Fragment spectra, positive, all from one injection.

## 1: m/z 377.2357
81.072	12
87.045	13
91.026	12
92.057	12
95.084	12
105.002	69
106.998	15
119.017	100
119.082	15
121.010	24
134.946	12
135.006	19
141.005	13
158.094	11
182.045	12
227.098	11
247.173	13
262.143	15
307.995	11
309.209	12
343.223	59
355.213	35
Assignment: Small ions: 87.045 C4H7O2+, 81.072 C6H9+. Formula: undetermined. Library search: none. Elutes at 453 s.

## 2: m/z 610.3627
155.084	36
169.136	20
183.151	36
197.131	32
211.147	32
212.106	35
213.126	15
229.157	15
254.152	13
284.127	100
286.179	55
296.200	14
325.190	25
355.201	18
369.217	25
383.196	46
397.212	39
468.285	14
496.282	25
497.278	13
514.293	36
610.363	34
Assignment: Likely formula C28H47N7O8 ([M+H]+, ion C28H48N7O8+). Elutes at 193 s.
Peak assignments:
  610.363 precursor
  496.282 C23H38N5O7+
  397.212 C18H29N4O6+
  383.196 C17H27N4O6+
  212.106 C14H14NO+
  183.151 C10H19N2O+
  169.136 C9H17N2O+
  155.084 C12H11+

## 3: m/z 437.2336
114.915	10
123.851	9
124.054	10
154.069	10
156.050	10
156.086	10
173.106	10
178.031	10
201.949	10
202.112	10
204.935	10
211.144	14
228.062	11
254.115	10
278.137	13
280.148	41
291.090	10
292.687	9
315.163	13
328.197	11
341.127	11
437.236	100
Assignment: Formula: undetermined. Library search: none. Elutes at 307 s.

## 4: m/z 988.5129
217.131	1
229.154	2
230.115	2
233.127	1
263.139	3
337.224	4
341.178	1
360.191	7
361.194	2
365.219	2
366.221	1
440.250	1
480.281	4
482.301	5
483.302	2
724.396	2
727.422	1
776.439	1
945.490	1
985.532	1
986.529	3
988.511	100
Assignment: Formula: undetermined. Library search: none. Elutes at 258 s.

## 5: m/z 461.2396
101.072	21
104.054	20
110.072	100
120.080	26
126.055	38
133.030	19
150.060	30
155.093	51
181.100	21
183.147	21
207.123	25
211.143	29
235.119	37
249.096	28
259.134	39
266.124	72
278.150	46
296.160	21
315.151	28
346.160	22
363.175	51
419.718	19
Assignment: Small ions: 101.072 C4H9N2O+. Formula: undetermined. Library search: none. Elutes at 255 s.

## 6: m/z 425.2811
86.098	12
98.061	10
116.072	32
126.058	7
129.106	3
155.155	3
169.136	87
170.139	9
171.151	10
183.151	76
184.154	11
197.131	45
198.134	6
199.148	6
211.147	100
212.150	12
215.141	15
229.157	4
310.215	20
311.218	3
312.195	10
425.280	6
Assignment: Likely formula C21H36N4O5 ([M+H]+, ion C21H37N4O5+). This scan alone may not settle the call. Elutes at 196 s.
Peak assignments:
  425.280 precursor
  211.147 C16H19+
  199.148 C15H19+
  197.131 C15H17+
  183.151 C10H19N2O+
  171.151 C9H19N2O+
  116.072 C5H10NO2+
  98.061 C5H8NO+
  86.098 C5H12N+
Ranked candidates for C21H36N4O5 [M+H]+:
  CC(C)CC(N)C(=O)N1CCCC1C(=O)NC(C(=O)N1CCCC1C(=O)O)C(C)C (in silico): 0.12
  CCC(C)C(N)C(=O)N1CCCC1C(=O)NC(C(=O)N1CCCC1C(=O)O)C(C)C (in silico): 0.04
  not listed: 0.84

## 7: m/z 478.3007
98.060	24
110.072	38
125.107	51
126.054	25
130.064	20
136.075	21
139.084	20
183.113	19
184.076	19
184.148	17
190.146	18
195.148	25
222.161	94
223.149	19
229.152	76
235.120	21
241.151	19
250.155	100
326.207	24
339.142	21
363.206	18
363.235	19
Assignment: Likely formula C24H39N5O5 ([M+H]+, ion C24H40N5O5+). This scan alone may not settle the call. Elutes at 270 s.
Peak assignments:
  326.207 C16H28N3O4+
  250.155 C13H20N3O2+
  241.151 C7H21N4O5+
  235.120 C11H15N4O2+
  229.152 C11H21N2O3+
  223.149 C17H19+
  222.161 C12H20N3O+
  184.076 C12H10NO+
  183.113 C9H15N2O2+
  136.075 C8H10NO+
  130.064 C9H8N+
  126.054 C6H8NO2+
  125.107 C7H13N2+
  110.072 C5H8N3+
  98.060 C5H8NO+

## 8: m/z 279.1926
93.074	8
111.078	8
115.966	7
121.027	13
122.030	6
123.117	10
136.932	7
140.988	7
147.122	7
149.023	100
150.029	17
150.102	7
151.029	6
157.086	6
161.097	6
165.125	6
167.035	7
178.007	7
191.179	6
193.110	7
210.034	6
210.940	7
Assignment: Tentative formulas, best first: C17H27O3+, score 0.15. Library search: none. Elutes at 426 s.

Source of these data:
Source given for the study: environmental samples
MS platform: maXis
Preparation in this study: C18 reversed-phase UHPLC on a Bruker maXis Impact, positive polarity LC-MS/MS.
Setting: cave
Material: bacterial isolate
Data set: Cave Bacteria Metabolic Profiling
Tags: Cave Bacteria
Repository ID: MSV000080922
